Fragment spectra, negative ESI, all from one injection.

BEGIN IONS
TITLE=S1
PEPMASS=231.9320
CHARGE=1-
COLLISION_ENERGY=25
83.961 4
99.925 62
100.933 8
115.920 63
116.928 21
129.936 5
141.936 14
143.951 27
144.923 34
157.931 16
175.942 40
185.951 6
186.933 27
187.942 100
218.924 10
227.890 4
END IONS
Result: Reads as inorganic or metal-containing ion. tR 13.4 min.

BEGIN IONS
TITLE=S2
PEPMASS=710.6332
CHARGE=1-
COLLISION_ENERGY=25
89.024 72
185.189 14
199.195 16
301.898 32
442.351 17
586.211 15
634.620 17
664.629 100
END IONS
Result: Ion formula C43H84NO6-; adduct and structure open. tR 13.4 min.

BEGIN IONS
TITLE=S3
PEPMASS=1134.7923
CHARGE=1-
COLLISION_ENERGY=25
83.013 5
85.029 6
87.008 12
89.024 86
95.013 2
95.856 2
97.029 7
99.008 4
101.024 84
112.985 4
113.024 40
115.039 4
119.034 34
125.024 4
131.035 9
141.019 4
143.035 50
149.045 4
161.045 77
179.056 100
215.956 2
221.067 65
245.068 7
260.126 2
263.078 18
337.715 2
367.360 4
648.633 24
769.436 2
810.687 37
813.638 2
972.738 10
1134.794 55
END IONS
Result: [M-H]- of C60H113NO18; a weak lead is CCCCCCCCCCCCCC=CC(O)C(COC1OC(COC2OC(CO)C(OC3OC(CO)C(O)C(O)C3O)C(O)C2O)C(O)C(O)C1O)NC(=O)CCCCCCCCCCCCCCCCCCCCCCC or something close to it. tR 13.4 min.
Peak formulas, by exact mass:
  85.029 = C4H5O2-
  97.029 = C5H5O2-
  119.034 = C4H7O4-
  125.024 = C6H5O3-
  131.035 = C5H7O4-
  143.035 = C6H7O4-
  149.045 = C5H9O5-
  161.045 = C6H9O5-
  179.056 = C6H11O6-
  221.067 = C8H13O7-
  245.068 = C10H13O7-
  263.078 = C10H15O8-
  367.360 = C24H47O2-
  648.633 = C42H82NO3-
  810.687 = C48H92NO8-
  972.738 = C54H102NO13-
  1134.794 = C60H112NO18- precursor
Possible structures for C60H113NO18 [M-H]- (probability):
  CCCCCCCCCCCCCC=CC(O)C(COC1OC(CO)C(OC2OC(CO)C(OC3OC(CO)C(O)C(O)C3O)C(O)C2O)C(O)C1O)NC(=O)CCCCCCCCCCCCCCCCCCCCCCC, p=5%
  CCCCCCCCCCCCCC=CC(O)C(COC1OC(CO)C(O)C(OC2OC(CO)C(O)C(O)C2O)C1OC1OC(CO)C(O)C(O)C1O)NC(=O)CCCCCCCCCCCCCCCCCCCCCCC, p=4%
  CCCCCCCCCCCCCC=CC(O)C(COC1OC(COC2OC(CO)C(OC3OC(CO)C(O)C(O)C3O)C(O)C2O)C(O)C(O)C1O)NC(=O)CCCCCCCCCCCCCCCCCCCCCCC, p=3%
  none of these, p=88%

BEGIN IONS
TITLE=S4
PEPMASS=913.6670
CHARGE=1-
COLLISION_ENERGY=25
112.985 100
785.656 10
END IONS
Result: Best ion formula, uncertain: C48H95N2NaO10P-. Another ion of the same compound would help confirm this. tR 13.4 min.

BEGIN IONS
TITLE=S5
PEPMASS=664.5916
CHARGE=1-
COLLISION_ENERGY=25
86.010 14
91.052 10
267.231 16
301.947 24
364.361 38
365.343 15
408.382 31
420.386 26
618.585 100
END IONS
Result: Best ion formula, uncertain: C41H78NO5-. A better scan would help confirm this. tR 13.4 min.
Peak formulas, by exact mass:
  365.343 = C24H45O2-
  420.386 = C27H50NO2-
  618.585 = C40H76NO3- (CH2O2 lost)

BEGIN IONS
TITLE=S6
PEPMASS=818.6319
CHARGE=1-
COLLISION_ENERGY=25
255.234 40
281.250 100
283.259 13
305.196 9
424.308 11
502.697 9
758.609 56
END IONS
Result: A weak lead: PC O-36:1, C44H88NO7P, [M+HCOO]-. tR 13.4 min.
Peak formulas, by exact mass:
  255.234 = C16H31O2-
  281.250 = C18H33O2-
  424.308 = C24H42NO5-
  758.609 = C43H85NO7P- (C2H4O2 lost)

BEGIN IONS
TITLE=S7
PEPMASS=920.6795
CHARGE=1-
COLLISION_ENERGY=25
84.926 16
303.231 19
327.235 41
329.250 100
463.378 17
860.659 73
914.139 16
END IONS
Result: A weak lead: PC O-44:6, C52H94NO7P, [M+HCOO]-. tR 13.4 min.
Peak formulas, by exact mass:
  329.250 = C22H33O2-
  860.659 = C51H91NO7P- (C2H4O2 lost)

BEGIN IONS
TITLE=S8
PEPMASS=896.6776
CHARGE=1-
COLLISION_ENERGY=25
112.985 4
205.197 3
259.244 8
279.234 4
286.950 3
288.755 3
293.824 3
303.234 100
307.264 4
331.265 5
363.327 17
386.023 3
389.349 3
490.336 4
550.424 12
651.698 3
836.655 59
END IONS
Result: Probably PC O-42:4, C50H94NO7P, as [M+HCOO]-. tR 13.5 min.
Peak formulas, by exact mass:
  259.244 = C19H31-
  279.234 = C18H31O2-
  303.234 = C20H31O2-
  307.264 = C20H35O2-
  331.265 = C22H35O2-
  363.327 = C24H43O2-
  550.424 = C29H61NO6P-
  836.655 = C49H91NO7P- (C2H4O2 lost)

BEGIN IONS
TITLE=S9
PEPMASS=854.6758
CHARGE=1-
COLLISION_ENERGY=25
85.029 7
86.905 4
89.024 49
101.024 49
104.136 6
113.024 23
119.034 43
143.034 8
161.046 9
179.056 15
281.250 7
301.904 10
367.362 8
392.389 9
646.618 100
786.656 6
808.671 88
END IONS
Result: Ion formula C49H92NO10-; adduct and structure open. tR 13.5 min.
Peak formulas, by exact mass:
  85.029 = C4H5O2-
  101.024 = C4H5O3-
  119.034 = C4H7O4-
  161.046 = C6H9O5-
  179.056 = C6H11O6-
  808.671 = C48H90NO8- (CH2O2 lost)

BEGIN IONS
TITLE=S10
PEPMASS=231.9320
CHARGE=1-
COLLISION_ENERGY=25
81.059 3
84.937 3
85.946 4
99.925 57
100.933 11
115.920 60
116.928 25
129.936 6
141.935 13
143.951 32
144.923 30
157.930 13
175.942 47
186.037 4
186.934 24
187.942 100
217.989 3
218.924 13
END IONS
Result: Reads as inorganic or metal-containing ion. tR 13.5 min.

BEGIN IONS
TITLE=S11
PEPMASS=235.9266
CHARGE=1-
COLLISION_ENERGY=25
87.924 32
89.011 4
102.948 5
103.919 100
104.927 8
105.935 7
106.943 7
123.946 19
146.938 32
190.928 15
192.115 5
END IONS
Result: Reads as inorganic or metal-containing ion. tR 13.5 min.

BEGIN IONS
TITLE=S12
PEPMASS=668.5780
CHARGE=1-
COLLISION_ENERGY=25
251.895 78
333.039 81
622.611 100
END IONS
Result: Ion formula C41H79ClNO3-; adduct and structure open. Another ion of the same compound would help confirm this. Some main peaks are unassigned, so the spectrum may be mixed. tR 13.5 min.

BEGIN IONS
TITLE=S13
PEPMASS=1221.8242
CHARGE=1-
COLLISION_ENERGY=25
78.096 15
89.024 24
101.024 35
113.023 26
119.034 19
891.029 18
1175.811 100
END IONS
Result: Ion formula C63H117N2O20-; adduct and structure open. A better scan would help confirm this. tR 13.5 min.

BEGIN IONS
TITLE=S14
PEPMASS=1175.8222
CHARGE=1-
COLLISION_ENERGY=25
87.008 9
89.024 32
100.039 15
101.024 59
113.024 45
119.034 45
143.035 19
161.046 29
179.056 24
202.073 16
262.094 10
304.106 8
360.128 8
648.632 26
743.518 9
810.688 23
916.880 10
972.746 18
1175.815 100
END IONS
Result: Ion formula C62H115N2O18-; adduct and structure open. Likely class: Sphingolipids. tR 13.5 min.
Peak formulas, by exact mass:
  87.008 = C3H3O3-
  89.024 = C3H5O3-
  119.034 = C4H7O4-
  143.035 = C6H7O4-
  161.046 = C6H9O5-
  179.056 = C6H11O6-
  202.073 = C8H12NO5-
  262.094 = C10H16NO7-
  304.106 = C15H16N2O5-•
  743.518 = C37H75O14-
  810.688 = C51H90N2O5-•
  1175.815 = C62H115N2O18- precursor

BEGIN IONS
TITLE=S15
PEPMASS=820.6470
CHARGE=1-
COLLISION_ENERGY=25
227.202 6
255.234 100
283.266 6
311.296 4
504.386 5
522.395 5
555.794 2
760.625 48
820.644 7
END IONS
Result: A weak lead: PC O-36:0, C44H90NO7P, [M+HCOO]-. tR 13.5 min.
Peak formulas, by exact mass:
  227.202 = C14H27O2-
  255.234 = C16H31O2-
  283.266 = C18H35O2-
  522.395 = C27H57NO6P-
  760.625 = C43H87NO7P- (C2H4O2 lost)
  820.644 = C45H91NO9P- precursor

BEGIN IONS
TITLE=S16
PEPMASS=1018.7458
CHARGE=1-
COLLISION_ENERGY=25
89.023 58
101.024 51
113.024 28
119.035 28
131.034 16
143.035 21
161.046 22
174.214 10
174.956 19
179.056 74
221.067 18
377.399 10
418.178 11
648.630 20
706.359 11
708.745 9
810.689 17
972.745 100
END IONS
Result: Ion formula C55H104NO15-; adduct and structure open. tR 13.5 min.

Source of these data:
Organism: Homo sapiens
MS platform: ABI Sciex 6600 TripleTOF
Study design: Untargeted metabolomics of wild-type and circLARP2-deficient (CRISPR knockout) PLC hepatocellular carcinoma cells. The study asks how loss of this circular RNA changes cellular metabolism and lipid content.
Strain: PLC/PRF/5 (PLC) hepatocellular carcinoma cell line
Genotype: circLARP2 knockout
Material: Cultured cells
This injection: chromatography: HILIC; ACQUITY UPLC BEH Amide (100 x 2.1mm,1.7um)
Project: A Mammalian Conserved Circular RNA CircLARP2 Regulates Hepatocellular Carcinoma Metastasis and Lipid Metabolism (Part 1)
